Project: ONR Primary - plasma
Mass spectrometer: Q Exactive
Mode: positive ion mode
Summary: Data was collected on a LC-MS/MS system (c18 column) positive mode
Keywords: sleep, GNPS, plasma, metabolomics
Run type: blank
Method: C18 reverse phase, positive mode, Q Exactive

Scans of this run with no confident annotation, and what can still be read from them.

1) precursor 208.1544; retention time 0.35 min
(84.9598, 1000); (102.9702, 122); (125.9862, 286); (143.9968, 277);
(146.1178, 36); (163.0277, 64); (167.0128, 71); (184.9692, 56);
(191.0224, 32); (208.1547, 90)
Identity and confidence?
Tentative composition C9H22NO4+. This spectrum alone may not be enough to confirm it. Much of the strong signal is not assigned to this ion.

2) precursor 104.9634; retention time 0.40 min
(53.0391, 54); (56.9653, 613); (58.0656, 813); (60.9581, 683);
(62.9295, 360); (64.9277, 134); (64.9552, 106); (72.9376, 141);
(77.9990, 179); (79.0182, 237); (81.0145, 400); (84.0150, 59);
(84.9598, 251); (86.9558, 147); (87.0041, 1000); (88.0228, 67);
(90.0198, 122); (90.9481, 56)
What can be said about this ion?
Neutral losses: CH4O to 72.9376. No confident formula. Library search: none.

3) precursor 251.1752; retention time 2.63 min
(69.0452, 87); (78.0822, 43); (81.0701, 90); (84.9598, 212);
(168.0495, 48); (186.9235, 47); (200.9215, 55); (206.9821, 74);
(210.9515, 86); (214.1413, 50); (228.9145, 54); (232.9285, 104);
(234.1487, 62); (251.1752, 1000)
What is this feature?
Tentative composition C14H23N2O2+.

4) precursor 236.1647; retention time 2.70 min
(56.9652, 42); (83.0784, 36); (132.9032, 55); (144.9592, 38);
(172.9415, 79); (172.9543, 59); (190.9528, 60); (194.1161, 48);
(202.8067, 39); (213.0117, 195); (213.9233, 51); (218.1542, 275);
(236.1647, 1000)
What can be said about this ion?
Tentative composition C14H22NO2+.

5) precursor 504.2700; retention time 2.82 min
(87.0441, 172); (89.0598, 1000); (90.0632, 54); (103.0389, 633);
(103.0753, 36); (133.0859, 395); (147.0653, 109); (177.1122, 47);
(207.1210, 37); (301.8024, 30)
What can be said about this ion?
By mass alone: 103.0389 C4H7O3+, 89.0598 C4H9O2+, 87.0441 C4H7O2+. Possible markers: 89.0598 (polyethylene glycol unit). Tentative formulas, best first: C26H38N3O7+ 0.14. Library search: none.

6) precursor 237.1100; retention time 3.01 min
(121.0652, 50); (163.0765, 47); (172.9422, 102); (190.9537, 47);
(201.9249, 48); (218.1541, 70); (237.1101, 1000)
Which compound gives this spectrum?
Tentative composition C11H18NaO4+. Another ion of the same compound would help confirm this.

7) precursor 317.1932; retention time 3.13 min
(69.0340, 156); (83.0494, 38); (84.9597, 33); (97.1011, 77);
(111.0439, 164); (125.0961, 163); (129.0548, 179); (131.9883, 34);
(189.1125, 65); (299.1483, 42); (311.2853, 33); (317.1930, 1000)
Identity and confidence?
By mass alone: 97.1011 C7H13+, 83.0494 C5H7O+, 69.0340 C4H5O+. Tentative formulas, best first: C14H30NaO6+ 0.28. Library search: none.

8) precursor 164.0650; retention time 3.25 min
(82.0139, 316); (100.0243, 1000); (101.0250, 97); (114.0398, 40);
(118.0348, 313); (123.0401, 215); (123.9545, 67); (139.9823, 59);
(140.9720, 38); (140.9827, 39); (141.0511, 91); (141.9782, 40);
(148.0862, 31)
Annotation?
Likely magnesium adduct ion: MgC6H10N3O+. Estimated probability 0.56.
